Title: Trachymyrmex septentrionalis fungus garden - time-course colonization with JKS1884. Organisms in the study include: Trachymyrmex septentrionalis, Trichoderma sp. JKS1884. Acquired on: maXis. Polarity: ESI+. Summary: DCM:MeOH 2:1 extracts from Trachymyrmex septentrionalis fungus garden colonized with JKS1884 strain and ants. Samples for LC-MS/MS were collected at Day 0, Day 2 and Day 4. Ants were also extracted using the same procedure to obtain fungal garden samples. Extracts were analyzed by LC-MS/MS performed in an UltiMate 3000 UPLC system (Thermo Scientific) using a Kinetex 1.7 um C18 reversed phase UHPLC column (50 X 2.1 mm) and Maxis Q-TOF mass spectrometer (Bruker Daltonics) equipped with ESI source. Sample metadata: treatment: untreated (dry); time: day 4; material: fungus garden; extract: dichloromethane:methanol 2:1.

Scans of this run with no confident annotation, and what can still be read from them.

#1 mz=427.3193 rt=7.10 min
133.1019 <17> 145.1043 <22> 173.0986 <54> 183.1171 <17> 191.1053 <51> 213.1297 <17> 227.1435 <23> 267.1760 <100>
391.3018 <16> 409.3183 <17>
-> Composition C28H43O3+; not identified further.

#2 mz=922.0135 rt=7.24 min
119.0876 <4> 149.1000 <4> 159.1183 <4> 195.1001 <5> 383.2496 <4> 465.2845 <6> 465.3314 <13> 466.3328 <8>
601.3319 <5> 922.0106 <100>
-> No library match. No formula scored well. By mass alone: 159.1183 C12H15+.

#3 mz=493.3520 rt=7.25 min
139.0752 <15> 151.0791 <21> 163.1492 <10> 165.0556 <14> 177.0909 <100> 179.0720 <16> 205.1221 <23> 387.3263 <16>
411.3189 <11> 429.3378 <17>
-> Ion formula probably C29H49O6+. (p = 0.81).
Peak formulas, by exact mass: m/z 429.3378 C28H45O3+ (loss of CH2O2 + H2O); m/z 387.3263 C26H43O2+; m/z 205.1221 C13H17O2+; m/z 179.0720 C10H11O3+; m/z 177.0909 C11H13O2+; m/z 165.0556 C9H9O3+; m/z 163.1492 C12H19+; m/z 139.0752 C8H11O2+

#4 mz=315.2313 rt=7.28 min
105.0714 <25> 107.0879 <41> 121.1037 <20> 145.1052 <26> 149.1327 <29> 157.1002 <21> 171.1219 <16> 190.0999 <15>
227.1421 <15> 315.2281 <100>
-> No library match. No formula scored well. By mass alone: 149.1327 C11H17+, 105.0714 C8H9+.

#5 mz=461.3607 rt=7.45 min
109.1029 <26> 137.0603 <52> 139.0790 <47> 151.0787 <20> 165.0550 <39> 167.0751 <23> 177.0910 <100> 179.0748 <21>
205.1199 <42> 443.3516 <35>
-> Composition C29H49O4+; not identified further.

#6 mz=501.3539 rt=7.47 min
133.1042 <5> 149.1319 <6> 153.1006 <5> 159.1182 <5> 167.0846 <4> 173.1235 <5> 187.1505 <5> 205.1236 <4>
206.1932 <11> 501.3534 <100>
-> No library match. No formula scored well. By mass alone: 159.1182 C12H15+.

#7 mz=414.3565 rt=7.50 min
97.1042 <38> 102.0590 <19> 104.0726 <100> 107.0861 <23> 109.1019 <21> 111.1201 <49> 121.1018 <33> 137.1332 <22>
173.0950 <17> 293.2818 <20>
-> Composition C24H48NO4+; not identified further. This scan alone may not settle the call. Some main peaks are unassigned, so the spectrum may be mixed.

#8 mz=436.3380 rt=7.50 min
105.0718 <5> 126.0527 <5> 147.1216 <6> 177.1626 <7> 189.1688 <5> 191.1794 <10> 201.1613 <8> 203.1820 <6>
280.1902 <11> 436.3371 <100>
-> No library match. No formula scored well.

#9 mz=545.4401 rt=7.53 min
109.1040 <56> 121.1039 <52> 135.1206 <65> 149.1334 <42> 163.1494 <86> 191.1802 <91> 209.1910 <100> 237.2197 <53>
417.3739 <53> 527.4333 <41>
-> C31H61O7+; most likely C31H60O7 as [M+H]+. No structure assigned.

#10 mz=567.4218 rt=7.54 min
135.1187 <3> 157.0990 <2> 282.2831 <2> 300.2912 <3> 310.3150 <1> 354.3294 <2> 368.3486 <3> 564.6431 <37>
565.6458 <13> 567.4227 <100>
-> Composition C31H60NaO7+; not identified further. This ion alone may not settle the call.

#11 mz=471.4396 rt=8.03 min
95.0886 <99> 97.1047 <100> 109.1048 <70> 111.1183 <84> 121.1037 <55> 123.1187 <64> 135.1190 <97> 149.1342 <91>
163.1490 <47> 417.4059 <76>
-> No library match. No formula scored well. By mass alone: 163.1490 C12H19+, 149.1342 C11H17+, 111.1183 C8H15+.

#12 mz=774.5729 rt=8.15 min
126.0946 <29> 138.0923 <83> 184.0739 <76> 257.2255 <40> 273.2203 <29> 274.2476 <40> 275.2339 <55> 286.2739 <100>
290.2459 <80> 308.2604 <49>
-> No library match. No formula scored well.

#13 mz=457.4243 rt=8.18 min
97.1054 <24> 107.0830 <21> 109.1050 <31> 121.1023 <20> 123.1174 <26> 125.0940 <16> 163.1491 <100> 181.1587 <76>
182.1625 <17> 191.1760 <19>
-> Ion formula probably C28H57O4+.

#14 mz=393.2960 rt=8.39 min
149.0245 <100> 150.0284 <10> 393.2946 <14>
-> C22H42NaO4+; most likely C22H42O4 as [M+Na]+. No structure assigned.

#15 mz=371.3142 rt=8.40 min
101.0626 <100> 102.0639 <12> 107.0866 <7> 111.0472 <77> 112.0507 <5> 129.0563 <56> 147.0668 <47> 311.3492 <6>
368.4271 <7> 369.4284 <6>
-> Ion formula probably C22H43O4+. This ion alone may not settle the call. Some main peaks are unassigned, so the spectrum may be mixed.

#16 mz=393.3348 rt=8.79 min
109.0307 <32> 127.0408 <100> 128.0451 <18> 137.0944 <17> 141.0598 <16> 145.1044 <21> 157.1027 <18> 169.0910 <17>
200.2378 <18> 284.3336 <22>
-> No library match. No formula scored well. By mass alone: 157.1027 C12H13+.

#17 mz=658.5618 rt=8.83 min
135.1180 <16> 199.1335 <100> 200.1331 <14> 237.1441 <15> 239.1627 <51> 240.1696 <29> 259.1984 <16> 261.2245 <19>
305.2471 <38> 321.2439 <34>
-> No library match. No formula scored well. By mass alone: 135.1180 C10H15+.

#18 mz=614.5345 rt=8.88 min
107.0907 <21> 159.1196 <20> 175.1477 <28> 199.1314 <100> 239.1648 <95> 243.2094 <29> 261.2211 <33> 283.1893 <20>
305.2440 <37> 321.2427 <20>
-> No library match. No formula scored well.

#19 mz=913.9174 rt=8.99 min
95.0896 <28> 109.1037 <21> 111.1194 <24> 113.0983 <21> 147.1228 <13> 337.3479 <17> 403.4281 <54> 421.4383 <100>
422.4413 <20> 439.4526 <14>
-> Ion formula probably C58H121O6+. This ion alone may not settle the call.

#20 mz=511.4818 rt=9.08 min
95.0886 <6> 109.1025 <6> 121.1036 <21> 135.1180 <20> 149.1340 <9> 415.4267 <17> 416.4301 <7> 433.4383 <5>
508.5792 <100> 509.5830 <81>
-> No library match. No formula scored well. By mass alone: 149.1340 C11H17+, 135.1180 C10H15+, 109.1025 C8H13+.

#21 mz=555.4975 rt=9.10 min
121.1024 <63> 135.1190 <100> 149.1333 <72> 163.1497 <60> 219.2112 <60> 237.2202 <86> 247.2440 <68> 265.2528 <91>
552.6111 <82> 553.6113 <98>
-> Composition C34H67O5+; not identified further. This scan alone may not settle the call.

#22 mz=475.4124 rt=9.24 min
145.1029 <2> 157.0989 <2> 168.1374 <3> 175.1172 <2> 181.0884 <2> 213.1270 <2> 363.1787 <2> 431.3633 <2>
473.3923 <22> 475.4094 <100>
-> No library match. No formula scored well. By mass alone: 145.1029 C11H13+.

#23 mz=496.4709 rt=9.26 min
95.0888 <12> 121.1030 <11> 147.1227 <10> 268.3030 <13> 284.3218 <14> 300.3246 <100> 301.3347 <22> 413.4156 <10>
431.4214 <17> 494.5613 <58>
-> Ion formula probably C31H62NO3+. This scan alone may not settle the call.

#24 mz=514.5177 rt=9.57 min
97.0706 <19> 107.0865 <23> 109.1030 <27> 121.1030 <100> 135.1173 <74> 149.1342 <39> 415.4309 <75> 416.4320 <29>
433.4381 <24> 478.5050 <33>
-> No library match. No formula scored well. By mass alone: 149.1342 C11H17+, 135.1173 C10H15+, 107.0865 C8H11+.

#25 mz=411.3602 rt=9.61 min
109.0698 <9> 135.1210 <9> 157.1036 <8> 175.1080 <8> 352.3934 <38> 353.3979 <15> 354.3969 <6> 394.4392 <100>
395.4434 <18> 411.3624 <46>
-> Ion formula probably C29H47O+. The call may need more than this one scan. Some main peaks are unassigned, so the spectrum may be mixed.

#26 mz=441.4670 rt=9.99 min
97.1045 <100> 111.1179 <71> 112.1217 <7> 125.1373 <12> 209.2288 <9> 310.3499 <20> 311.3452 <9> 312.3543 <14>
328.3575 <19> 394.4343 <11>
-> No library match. No formula scored well. By mass alone: 111.1179 C8H15+.

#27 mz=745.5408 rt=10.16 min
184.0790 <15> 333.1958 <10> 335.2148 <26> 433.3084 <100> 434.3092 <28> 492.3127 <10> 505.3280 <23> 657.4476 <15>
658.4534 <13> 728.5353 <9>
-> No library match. No formula scored well.

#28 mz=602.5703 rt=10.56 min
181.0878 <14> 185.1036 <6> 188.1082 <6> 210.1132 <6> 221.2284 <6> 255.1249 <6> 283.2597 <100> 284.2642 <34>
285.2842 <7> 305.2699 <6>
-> C36H76NO5+; most likely C36H72O5 as [M+NH4]+. No structure assigned. Some main peaks are unassigned, so the spectrum may be mixed.

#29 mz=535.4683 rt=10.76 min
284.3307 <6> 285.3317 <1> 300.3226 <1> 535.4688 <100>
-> Ion formula probably C32H64NaO4+. This ion alone may not settle the call.

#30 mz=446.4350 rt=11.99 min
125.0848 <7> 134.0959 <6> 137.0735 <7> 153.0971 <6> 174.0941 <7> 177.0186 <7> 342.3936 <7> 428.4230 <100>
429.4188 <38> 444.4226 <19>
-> Ion formula probably C30H56NO+. This scan alone may not settle the call.

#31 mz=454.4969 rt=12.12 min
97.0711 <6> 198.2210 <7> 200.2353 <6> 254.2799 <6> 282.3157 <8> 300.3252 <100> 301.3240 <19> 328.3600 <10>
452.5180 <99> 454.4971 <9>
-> Ion formula probably C30H64NO+. This scan alone may not settle the call.
